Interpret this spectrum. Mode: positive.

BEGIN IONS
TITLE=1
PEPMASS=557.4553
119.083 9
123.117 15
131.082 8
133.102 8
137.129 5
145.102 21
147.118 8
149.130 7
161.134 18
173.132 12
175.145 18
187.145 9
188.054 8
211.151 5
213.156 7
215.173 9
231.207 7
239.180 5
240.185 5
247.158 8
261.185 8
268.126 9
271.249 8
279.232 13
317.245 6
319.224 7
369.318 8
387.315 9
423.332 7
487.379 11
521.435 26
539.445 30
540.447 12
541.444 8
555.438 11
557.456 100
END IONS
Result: Best ion formula, uncertain: C36H61O4+. Eluted at 5.3 min.

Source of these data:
Organism: Cyanobacteria
MS platform: maXis
Title: Cyanobacteria Plate 32 33 34
Tags: cyanobacterial extracts
Repository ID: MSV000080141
